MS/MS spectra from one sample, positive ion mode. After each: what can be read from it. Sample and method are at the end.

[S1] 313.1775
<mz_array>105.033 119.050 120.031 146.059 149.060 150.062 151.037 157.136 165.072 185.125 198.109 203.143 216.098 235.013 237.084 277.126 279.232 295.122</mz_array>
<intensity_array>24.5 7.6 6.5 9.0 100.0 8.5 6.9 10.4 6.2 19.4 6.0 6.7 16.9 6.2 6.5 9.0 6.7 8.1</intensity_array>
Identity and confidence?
Best ion formula, uncertain: C20H25O3+. This ion alone may not settle the call. Estimated probability 0.53. RT = 2.6 min

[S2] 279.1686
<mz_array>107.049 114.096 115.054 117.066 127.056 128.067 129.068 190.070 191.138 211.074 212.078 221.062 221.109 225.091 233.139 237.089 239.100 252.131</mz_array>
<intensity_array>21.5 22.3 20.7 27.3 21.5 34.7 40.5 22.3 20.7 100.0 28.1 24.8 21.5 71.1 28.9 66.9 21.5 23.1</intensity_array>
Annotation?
Best ion formula, uncertain: C15H23N2O3+. A better scan would help confirm this. RT = 2.7 min

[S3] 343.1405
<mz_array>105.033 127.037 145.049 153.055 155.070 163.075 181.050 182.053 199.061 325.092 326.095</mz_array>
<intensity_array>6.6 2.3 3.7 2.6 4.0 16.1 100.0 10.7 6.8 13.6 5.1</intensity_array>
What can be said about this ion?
Best ion formula, uncertain: C17H19N4O4+. A better scan would help confirm this. Estimated probability 0.77. RT = 2.8 min

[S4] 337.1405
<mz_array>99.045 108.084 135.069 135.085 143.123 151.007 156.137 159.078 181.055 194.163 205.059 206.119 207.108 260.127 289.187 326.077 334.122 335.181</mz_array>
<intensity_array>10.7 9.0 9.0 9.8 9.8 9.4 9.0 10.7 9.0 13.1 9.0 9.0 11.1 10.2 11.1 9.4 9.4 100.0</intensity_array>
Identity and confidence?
Best ion formula, uncertain: C19H22NaO4+. This ion alone may not settle the call. RT = 3.4 min

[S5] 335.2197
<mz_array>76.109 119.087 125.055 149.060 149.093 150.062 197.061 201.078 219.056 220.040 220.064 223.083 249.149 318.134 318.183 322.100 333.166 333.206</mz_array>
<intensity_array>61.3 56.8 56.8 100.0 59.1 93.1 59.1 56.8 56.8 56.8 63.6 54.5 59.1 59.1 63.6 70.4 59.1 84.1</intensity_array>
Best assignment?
Best ion formula, uncertain: C20H31O4+. A better scan would help confirm this. RT = 3.8 min

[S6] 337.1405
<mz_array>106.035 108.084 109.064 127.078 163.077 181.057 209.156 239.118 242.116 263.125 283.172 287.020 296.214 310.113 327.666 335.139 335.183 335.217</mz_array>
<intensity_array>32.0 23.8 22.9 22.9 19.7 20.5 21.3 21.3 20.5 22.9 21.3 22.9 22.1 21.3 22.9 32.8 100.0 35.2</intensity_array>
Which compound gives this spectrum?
Best ion formula, uncertain: C19H22NaO4+. This ion alone may not settle the call. RT = 3.9 min

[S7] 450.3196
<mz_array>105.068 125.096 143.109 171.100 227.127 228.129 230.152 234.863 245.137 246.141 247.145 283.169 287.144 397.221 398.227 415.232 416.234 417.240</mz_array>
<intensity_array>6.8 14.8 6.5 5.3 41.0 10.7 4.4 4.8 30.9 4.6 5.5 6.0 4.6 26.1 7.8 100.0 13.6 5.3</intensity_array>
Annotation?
Best ion formula, uncertain: C26H44NO5+. This spectrum alone may not be enough to confirm it. Some main peaks are unassigned, so the spectrum may be mixed. RT = 4.3 min

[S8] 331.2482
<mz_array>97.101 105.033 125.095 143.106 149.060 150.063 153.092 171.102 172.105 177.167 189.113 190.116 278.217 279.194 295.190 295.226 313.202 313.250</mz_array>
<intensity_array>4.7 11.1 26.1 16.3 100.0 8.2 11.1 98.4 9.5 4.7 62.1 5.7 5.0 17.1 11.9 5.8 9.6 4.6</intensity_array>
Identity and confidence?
[M+H]+ of C18H34O5; best candidate, uncertain: 9-(9-hydroxynonoxy)-9-oxononanoic acid, O=C(O)CCCCCCCC(=O)OCCCCCCCCCO. Estimated probability 0.62. RT = 4.7 min.
Structure candidates for C18H34O5 [M+H]+, most likely first: 9-(9-hydroxynonoxy)-9-oxononanoic acid, O=C(O)CCCCCCCC(=O)OCCCCCCCCCO (0.62); other (0.38)

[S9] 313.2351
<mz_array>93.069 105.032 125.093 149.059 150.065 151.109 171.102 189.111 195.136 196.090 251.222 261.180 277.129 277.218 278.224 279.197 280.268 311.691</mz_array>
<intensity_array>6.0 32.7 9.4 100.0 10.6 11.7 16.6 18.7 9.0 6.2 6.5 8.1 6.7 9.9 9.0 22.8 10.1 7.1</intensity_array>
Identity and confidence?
Best ion formula, uncertain: C18H33O4+. This ion alone may not settle the call. Estimated probability 0.69. RT = 4.7 min

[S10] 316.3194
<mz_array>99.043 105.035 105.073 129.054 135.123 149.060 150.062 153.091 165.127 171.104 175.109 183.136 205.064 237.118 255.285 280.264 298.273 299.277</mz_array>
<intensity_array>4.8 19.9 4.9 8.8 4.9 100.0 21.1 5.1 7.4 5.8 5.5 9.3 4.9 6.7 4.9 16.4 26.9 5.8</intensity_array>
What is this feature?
Best ion formula, uncertain: C19H42NO2+. A better scan would help confirm this. RT = 5.0 min

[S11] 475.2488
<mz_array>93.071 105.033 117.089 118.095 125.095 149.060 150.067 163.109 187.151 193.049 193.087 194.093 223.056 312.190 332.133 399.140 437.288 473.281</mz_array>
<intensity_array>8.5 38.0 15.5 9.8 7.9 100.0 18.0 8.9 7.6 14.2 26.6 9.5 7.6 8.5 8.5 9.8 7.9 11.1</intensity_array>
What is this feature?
Best ion formula, uncertain: C30H35O5+. Estimated probability 0.58. RT = 5.1 min.
Structure candidates for C30H34O5 [M+H]+, most likely first: CCc1ccc(OC(CC)CCOc2ccc(CCC(=O)O)c(C)c2)c(C(=O)c2ccccc2)c1 (0.38); CCc1ccc(OC(C)CCOc2ccc(CCC(=O)OC)c(C)c2)c(C(=O)c2ccccc2)c1 (0.05); CCc1ccc(OCCCC(C)Oc2ccc(CCC(=O)O)c(C)c2)c(C(=O)c2ccccc2)c1 (0.03); other (0.54)

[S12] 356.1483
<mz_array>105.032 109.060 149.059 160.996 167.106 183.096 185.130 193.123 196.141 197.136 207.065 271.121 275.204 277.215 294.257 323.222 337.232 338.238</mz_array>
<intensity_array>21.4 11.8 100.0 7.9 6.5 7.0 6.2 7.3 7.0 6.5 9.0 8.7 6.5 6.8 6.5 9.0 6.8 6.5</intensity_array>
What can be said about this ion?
Best ion formula, uncertain: C20H22NO5+. Estimated probability 0.60. RT = 5.4 min

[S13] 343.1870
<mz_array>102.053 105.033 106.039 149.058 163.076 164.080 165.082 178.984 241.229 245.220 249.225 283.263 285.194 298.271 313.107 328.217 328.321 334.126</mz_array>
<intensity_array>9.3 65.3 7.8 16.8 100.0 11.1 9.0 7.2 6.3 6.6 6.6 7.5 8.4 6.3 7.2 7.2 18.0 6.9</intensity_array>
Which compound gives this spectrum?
Best ion formula, uncertain: C21H27O4+. A better scan would help confirm this. Estimated probability 0.71. RT = 5.7 min

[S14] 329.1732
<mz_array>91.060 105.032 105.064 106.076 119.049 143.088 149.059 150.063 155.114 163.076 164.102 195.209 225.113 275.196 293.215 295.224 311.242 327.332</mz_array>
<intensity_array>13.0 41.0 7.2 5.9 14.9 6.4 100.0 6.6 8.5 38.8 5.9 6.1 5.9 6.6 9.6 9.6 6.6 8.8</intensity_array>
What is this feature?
Best ion formula, uncertain: C20H25O4+. Estimated probability 0.64. RT = 5.7 min

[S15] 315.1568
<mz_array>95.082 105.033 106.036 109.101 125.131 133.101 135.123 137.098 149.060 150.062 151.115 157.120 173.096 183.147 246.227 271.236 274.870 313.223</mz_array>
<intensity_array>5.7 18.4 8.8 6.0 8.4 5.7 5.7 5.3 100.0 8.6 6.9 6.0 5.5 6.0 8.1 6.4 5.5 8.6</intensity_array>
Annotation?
Best ion formula, uncertain: C19H23O4+. A better scan would help confirm this. Estimated probability 0.71. RT = 6.2 min

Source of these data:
Source: Homo sapiens
Mass spectrometer: maXis
Run details: material: skin swab
Title: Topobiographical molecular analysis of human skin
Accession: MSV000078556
